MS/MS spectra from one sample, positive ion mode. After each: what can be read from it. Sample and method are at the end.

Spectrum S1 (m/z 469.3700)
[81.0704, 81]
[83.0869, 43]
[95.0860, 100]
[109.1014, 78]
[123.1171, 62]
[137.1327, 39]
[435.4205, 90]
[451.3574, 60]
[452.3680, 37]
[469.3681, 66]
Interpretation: Small ions: 137.1327 C10H17+, 123.1171 C9H15+, 109.1014 C8H13+, 95.0860 C7H11+, 83.0869 C6H11+, 81.0704 C6H9+. Formula: undetermined. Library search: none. Retention time: 361 s.

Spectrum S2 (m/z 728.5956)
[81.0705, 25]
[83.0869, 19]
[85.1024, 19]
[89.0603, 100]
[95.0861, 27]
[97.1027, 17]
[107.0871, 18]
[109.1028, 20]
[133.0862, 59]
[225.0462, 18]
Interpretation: Small ions: 95.0861 C7H11+, 89.0603 C4H9O2+, 85.1024 C6H13+, 81.0705 C6H9+. Possible markers: 89.0603 (polyethylene glycol unit). Formula: undetermined. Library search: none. Retention time: 372 s.

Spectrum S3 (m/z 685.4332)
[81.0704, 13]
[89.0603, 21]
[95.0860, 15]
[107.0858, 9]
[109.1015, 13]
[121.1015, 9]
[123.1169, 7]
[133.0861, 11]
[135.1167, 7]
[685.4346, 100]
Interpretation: Best ion formula, uncertain: C42H63NaO4P+. Class: Organic phosphoric acids and derivatives. Another ion of the same compound would help confirm this. Retention time: 346 s.
Peak formulas, by exact mass: m/z 81.0704 C6H9+; m/z 95.0860 C7H11+; m/z 107.0858 C8H11+; m/z 109.1015 C8H13+; m/z 121.1015 C9H13+; m/z 123.1169 C9H15+; m/z 135.1167 C10H15+; m/z 685.4346 C42H63NaO4P+ precursor

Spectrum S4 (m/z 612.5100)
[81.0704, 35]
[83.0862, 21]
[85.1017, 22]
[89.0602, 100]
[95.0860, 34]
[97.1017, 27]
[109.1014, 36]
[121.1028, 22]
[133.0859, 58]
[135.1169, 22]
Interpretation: Small ions: 135.1169 C10H15+, 109.1014 C8H13+, 97.1017 C7H13+, 95.0860 C7H11+, 89.0602 C4H9O2+, 85.1017 C6H13+, 83.0862 C6H11+, 81.0704 C6H9+. Possible markers: 89.0602 (polyethylene glycol unit). Formula: undetermined. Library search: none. Retention time: 356 s.

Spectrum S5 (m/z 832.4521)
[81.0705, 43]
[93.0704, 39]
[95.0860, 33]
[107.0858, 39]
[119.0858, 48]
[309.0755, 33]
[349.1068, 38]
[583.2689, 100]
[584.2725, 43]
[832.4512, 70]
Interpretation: Small ions: 119.0858 C9H11+, 107.0858 C8H11+, 95.0860 C7H11+, 93.0704 C7H9+, 81.0705 C6H9+. Formula: undetermined. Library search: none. Retention time: 356 s.

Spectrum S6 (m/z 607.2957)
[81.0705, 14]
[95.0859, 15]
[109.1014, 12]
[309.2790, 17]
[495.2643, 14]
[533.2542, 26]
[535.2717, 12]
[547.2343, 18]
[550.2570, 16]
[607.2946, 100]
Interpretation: Small ions: 109.1014 C8H13+, 95.0859 C7H11+, 81.0705 C6H9+. Formula: undetermined. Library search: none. Retention time: 348 s.

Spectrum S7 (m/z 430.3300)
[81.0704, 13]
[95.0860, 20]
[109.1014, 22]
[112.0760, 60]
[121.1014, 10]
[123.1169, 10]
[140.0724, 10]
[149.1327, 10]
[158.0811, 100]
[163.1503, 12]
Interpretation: Small ions: 149.1327 C11H17+, 123.1169 C9H15+, 121.1014 C9H13+, 109.1014 C8H13+, 95.0860 C7H11+, 81.0704 C6H9+. Formula: undetermined. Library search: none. Retention time: 350 s.

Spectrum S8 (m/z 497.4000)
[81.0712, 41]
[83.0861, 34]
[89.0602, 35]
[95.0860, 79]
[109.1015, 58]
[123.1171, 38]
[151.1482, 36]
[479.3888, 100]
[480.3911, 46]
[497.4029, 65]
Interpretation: Mass differences fit H2O to 479.3888. Small ions: 151.1482 C11H19+, 123.1171 C9H15+, 109.1015 C8H13+, 95.0860 C7H11+, 89.0602 C4H9O2+, 83.0861 C6H11+, 81.0712 C6H9+. Possible markers: 89.0602 (polyethylene glycol unit). Formula: undetermined. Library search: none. Retention time: 372 s.

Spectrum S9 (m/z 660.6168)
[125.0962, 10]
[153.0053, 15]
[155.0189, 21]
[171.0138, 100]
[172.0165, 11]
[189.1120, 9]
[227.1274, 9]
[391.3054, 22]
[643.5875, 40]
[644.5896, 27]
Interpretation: Formula: undetermined. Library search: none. Retention time: 358 s.

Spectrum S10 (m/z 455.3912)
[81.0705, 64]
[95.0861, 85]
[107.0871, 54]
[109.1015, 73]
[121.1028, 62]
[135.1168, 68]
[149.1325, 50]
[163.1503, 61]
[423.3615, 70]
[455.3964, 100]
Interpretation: Small ions: 149.1325 C11H17+, 135.1168 C10H15+, 109.1015 C8H13+, 95.0861 C7H11+, 81.0705 C6H9+. Candidate ion formulas, none certain: C31H51O2+ 0.10. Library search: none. Retention time: 375 s.

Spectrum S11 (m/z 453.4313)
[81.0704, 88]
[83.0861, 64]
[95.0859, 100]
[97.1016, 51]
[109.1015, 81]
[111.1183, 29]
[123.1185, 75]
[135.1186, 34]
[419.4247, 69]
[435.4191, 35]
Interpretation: Mass differences fit H2O to 435.4191. Candidate ion formulas, none certain: C29H57O3+ 0.89. The first would be C29H56O3 as [M+H]+. Under C29H57O3+: fragment formulas: 435.4191 C29H55O2+, 109.1015 C8H13+, 97.1016 C7H13+, 95.0859 C7H11+, 83.0861 C6H11+, 81.0704 C6H9+. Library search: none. Retention time: 362 s.

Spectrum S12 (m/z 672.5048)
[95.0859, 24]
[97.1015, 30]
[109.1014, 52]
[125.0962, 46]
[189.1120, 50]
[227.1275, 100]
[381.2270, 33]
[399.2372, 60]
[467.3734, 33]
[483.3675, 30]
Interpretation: Best ion formula, uncertain: C37H70NO9+. Retention time: 363 s.
Peak formulas, by exact mass: m/z 95.0859 C7H11+; m/z 97.1015 C7H13+; m/z 109.1014 C8H13+; m/z 125.0962 C8H13O+; m/z 189.1120 C9H17O4+; m/z 227.1275 C12H19O4+; m/z 399.2372 C21H35O7+; m/z 467.3734 C28H51O5+; m/z 483.3675 C28H51O6+ (C9H19NO3 lost)

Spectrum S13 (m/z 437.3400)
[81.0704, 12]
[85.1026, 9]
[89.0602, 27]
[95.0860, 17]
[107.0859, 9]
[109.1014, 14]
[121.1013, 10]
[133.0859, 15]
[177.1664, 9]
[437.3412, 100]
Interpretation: Composition C30H45O2+; not identified further. A better scan would help confirm this. Retention time: 356 s.
Peak formulas, by exact mass: m/z 81.0704 C6H9+; m/z 95.0860 C7H11+; m/z 107.0859 C8H11+; m/z 109.1014 C8H13+; m/z 121.1013 C9H13+; m/z 437.3412 C30H45O2+ precursor

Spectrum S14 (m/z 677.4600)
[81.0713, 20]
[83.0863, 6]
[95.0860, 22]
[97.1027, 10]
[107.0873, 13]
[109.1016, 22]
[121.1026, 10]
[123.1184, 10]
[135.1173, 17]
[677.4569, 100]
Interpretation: Best ion formula, uncertain: C37H66NaO9+. Retention time: 364 s.
Peak formulas, by exact mass: m/z 83.0863 C6H11+; m/z 95.0860 C7H11+; m/z 109.1016 C8H13+; m/z 121.1026 C9H13+; m/z 135.1173 C10H15+; m/z 677.4569 C37H66NaO9+ precursor

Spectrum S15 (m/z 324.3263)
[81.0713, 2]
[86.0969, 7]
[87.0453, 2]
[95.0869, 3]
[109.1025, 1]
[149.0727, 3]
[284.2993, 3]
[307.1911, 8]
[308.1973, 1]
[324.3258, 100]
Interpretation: Small ions: 109.1025 C8H13+, 95.0869 C7H11+, 87.0453 C4H7O2+, 86.0969 C5H12N+. Possible markers: 86.0969 (leucine or isoleucine immonium). Formula: undetermined. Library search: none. Retention time: 371 s.

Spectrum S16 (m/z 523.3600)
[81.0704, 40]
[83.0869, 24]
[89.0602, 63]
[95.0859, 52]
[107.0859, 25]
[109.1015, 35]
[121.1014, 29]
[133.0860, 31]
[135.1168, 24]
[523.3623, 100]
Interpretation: Best ion formula, uncertain: C28H52NaO7+. Retention time: 348 s.
Peak formulas, by exact mass: m/z 81.0704 C6H9+; m/z 83.0869 C6H11+; m/z 95.0859 C7H11+; m/z 107.0859 C8H11+; m/z 109.1015 C8H13+; m/z 121.1014 C9H13+; m/z 135.1168 C10H15+; m/z 523.3623 C28H52NaO7+ precursor

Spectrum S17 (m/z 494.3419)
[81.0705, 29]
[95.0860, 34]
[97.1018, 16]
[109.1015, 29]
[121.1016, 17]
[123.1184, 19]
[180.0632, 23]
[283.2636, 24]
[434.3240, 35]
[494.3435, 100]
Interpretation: Best ion formula, uncertain: C26H49NNaO6+. Another ion of the same compound would help confirm this. Retention time: 349 s.
Peak formulas, by exact mass: m/z 81.0705 C6H9+; m/z 95.0860 C7H11+; m/z 97.1018 C7H13+; m/z 109.1015 C8H13+; m/z 121.1016 C9H13+; m/z 180.0632 C7H11NNaO3+; m/z 283.2636 C18H35O2+; m/z 434.3240 C24H45NNaO4+ (C2H4O2 lost); m/z 494.3435 C26H49NNaO6+ precursor

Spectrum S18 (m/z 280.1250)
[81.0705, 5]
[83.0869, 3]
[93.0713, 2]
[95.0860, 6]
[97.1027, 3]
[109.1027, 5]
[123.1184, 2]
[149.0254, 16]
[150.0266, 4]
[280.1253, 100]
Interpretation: Formula: undetermined. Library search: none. Retention time: 350 s.

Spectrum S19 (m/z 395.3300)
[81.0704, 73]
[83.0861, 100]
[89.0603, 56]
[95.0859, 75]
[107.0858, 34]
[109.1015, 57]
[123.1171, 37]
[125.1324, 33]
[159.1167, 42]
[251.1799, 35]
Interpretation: Composition C28H43O+; not identified further. Retention time: 361 s.

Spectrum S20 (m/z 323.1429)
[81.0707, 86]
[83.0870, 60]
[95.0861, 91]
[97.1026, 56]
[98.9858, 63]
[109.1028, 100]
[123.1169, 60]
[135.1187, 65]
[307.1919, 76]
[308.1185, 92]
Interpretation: Small ions: 123.1169 C9H15+, 95.0861 C7H11+, 81.0707 C6H9+. Formula: undetermined. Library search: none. Retention time: 350 s.

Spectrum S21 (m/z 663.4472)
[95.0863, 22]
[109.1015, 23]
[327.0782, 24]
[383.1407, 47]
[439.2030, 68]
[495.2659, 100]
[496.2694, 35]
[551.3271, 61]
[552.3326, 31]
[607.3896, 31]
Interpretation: Best ion formula, uncertain: C36H64NaO9+. Another ion of the same compound would help confirm this. Some main peaks are unassigned, so the spectrum may be mixed. Retention time: 361 s.

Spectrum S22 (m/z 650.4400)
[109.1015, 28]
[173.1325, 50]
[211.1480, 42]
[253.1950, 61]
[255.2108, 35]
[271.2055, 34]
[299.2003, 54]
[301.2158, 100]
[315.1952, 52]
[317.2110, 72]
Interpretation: Best ion formula, uncertain: C40H60NO6+. Retention time: 344 s.
Peak formulas, by exact mass: m/z 109.1015 C8H13+; m/z 173.1325 C13H17+; m/z 211.1480 C16H19+; m/z 253.1950 C19H25+; m/z 255.2108 C19H27+; m/z 271.2055 C19H27O+; m/z 299.2003 C20H27O2+; m/z 301.2158 C20H29O2+; m/z 315.1952 C20H27O3+; m/z 317.2110 C20H29O3+

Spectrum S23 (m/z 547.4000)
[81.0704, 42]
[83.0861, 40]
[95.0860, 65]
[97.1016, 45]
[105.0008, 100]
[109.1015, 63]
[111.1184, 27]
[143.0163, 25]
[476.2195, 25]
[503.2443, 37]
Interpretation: Best ion formula, uncertain: C33H55O6+. The call may need more than this one scan. Retention time: 349 s.
Peak formulas, by exact mass: m/z 81.0704 C6H9+; m/z 83.0861 C6H11+; m/z 95.0860 C7H11+; m/z 97.1016 C7H13+; m/z 109.1015 C8H13+

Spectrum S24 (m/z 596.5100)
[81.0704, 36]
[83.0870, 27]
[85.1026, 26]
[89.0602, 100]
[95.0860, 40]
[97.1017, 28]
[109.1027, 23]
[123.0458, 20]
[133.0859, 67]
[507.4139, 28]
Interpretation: Best ion formula, uncertain: C32H70NO8+. Retention time: 374 s.
Peak formulas, by exact mass: m/z 81.0704 C6H9+; m/z 95.0860 C7H11+; m/z 97.1017 C7H13+

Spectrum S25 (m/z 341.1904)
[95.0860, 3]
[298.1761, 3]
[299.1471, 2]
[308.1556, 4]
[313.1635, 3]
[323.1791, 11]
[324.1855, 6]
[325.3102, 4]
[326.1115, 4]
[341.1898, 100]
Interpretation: Mass differences fit H2O to 323.1791. Small ions: 95.0860 C7H11+. Formula: undetermined. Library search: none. Retention time: 346 s.

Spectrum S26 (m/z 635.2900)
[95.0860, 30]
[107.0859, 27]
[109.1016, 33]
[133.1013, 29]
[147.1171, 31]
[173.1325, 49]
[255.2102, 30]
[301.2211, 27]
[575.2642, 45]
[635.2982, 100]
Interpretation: Small ions: 173.1325 C13H17+, 147.1171 C11H15+, 133.1013 C10H13+, 109.1016 C8H13+, 107.0859 C8H11+, 95.0860 C7H11+. Formula: undetermined. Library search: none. Retention time: 348 s.

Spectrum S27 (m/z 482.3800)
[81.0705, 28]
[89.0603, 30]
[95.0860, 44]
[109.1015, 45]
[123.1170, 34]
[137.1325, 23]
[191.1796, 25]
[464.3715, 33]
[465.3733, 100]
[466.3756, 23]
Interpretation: Mass differences fit H2O to 464.3715. Small ions: 137.1325 C10H17+, 123.1170 C9H15+, 109.1015 C8H13+, 95.0860 C7H11+, 89.0603 C4H9O2+, 81.0705 C6H9+. Possible markers: 89.0603 (polyethylene glycol unit). Formula: undetermined. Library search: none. Retention time: 365 s.

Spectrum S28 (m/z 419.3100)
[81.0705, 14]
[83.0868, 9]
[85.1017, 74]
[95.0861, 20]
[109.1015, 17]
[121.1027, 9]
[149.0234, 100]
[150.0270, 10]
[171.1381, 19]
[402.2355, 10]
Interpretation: Small ions: 109.1015 C8H13+, 95.0861 C7H11+, 85.1017 C6H13+, 83.0868 C6H11+, 81.0705 C6H9+. Formula: undetermined. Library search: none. Retention time: 367 s.

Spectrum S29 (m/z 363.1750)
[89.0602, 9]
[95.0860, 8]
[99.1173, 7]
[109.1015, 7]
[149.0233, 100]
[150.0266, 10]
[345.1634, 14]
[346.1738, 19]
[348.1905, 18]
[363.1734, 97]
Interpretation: Mass differences fit H2O to 345.1634. Small ions: 109.1015 C8H13+, 99.1173 C7H15+, 95.0860 C7H11+, 89.0602 C4H9O2+. Formula: undetermined. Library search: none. Retention time: 347 s.

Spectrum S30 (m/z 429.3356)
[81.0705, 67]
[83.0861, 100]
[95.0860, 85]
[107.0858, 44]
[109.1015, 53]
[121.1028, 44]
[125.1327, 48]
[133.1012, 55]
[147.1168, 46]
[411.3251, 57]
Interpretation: C28H45O3+; most likely C28H44O3 as [M+H]+. No structure assigned. Retention time: 344 s.
Peak formulas, by exact mass: m/z 81.0705 C6H9+; m/z 83.0861 C6H11+; m/z 95.0860 C7H11+; m/z 107.0858 C8H11+; m/z 109.1015 C8H13+; m/z 125.1327 C9H17+; m/z 133.1012 C10H13+; m/z 147.1168 C11H15+; m/z 411.3251 C28H43O2+ (H2O lost)

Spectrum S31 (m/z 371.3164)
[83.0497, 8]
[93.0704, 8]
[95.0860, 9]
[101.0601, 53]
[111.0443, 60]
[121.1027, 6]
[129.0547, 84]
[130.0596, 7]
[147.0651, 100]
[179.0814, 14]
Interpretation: [M+H]+ of C22H42O4, probably Di(2-ethylhexyl) adipate, CCCCC(CC)COC(=O)CCCCC(=O)OCC(CC)CCCC. Class: Fatty Acyls. Retention time: 359 s.
Peak formulas, by exact mass: m/z 83.0497 C5H7O+; m/z 93.0704 C7H9+; m/z 95.0860 C7H11+; m/z 101.0601 C5H9O2+; m/z 111.0443 C6H7O2+; m/z 129.0547 C6H9O3+; m/z 147.0651 C6H11O4+
Candidates for C22H42O4 [M+H]+, with the chance of each: Di(2-ethylhexyl) adipate, CCCCC(CC)COC(=O)CCCCC(=O)OCC(CC)CCCC: 83%; none of these: 17%

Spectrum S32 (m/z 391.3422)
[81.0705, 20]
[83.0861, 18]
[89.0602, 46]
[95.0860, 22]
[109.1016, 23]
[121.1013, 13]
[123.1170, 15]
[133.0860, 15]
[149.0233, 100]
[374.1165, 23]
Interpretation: C22H47O5+; most likely C22H46O5 as [M+H]+. No structure assigned. Retention time: 344 s.
Peak formulas, by exact mass: m/z 81.0705 C6H9+; m/z 83.0861 C6H11+; m/z 95.0860 C7H11+; m/z 109.1016 C8H13+; m/z 121.1013 C9H13+; m/z 123.1170 C9H15+
Candidates for C22H46O5 [M+H]+, with the chance of each: 2-[2-[2-(2-tetradecoxyethoxy)ethoxy]ethoxy]ethanol, CCCCCCCCCCCCCCOCCOCCOCCOCCO: 27%; none of these: 73%

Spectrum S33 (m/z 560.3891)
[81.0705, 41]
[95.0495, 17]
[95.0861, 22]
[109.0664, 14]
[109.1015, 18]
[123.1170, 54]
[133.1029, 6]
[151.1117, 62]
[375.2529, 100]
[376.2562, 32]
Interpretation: Small ions: 123.1170 C9H15+, 109.1015 C8H13+, 95.0861 C7H11+, 81.0705 C6H9+. Formula: undetermined. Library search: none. Retention time: 368 s.

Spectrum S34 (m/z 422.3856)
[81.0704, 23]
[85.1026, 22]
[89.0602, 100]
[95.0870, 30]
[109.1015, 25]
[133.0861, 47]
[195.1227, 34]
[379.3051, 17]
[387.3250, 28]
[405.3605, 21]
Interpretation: C23H52NO5+; most likely C23H48O5 as [M+NH4]+. No structure assigned. A better scan would help confirm this. Retention time: 351 s.
Peak formulas, by exact mass: m/z 81.0704 C6H9+; m/z 109.1015 C8H13+; m/z 195.1227 C8H19O5+; m/z 405.3605 C23H49O5+ (NH3 lost)
Candidates for C23H48O5 [M+NH4]+, with the chance of each: 2-[2-[2-(2-pentadecoxyethoxy)ethoxy]ethoxy]ethanol, CCCCCCCCCCCCCCCOCCOCCOCCOCCO: 30%; none of these: 70%

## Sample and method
Source given for the study: Homo sapiens
MS platform: Q Exactive
Study design: Soil collected beneath the left hip of two human corpses in a forensic decomposition study was sampled at multiple time points after placement. The design follows soil metabolite changes over days of decomposition, including before and after rupture.
Preparation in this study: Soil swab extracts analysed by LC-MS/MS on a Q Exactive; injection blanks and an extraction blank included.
Sample: time: 4 days since placement; material: soil beneath corpse left hip; treatment: corpse decomposition; setting: pine forest; health: pre rupture
Project: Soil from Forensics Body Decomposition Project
